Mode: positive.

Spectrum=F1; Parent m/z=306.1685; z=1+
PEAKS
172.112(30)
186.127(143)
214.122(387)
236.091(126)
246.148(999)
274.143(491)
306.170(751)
Precursor loses CH4O to 274.143, C2H4O2 to 246.148. Candidate ion formulas, none certain: C17H24NO4+ (74% of fragment height). Top candidate: [M+H]+ of C17H23NO4. Under C17H24NO4+: fragment formulas: 274.143 C16H20NO3+, 246.148 C15H20NO2+, 214.122 C14H16NO+, 186.127 C13H16N+. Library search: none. tR 0.6 min.

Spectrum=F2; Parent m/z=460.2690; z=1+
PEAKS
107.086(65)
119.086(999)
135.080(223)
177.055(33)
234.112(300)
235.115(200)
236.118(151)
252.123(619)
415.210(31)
No formula scored well. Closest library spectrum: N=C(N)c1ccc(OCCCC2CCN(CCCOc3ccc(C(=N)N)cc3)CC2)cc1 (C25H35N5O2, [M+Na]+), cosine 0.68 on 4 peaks; too weak to name it. tR 0.6 min.

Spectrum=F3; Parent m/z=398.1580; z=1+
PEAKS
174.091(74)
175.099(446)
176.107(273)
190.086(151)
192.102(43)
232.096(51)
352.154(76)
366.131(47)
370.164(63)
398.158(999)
Precursor loses CO to 370.164, CH2O2 to 352.154. No formula scored well. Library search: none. tR 0.6 min.

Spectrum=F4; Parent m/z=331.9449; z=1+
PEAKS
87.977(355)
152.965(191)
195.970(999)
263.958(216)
Reads as inorganic or metal-containing ion. Estimated probability 0.80. tR 0.5 min.

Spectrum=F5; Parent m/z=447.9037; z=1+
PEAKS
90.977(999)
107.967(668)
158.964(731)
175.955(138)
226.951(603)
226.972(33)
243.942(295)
Reads as inorganic or metal-containing ion. Estimated probability 0.80. tR 0.4 min.

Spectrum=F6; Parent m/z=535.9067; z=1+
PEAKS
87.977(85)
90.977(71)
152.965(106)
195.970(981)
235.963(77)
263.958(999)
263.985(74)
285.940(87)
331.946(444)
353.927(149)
Reads as inorganic or metal-containing ion. Estimated probability 0.80. tR 0.4 min.

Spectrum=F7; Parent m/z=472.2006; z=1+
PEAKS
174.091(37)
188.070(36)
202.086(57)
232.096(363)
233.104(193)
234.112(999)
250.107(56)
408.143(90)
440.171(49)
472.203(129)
No formula scored well. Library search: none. tR 0.6 min.

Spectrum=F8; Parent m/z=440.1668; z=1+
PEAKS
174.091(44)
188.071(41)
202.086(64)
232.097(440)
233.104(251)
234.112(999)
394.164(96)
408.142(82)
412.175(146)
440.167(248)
No formula scored well. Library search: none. tR 0.6 min.

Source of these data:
Source: Stachytarpheta cayennensis
Instrument: Q Exactive
Latitude and longitude as deposited: 21.59 N, 157.96 W
Extract: methanol-water (4:1)
Material: plant
Method: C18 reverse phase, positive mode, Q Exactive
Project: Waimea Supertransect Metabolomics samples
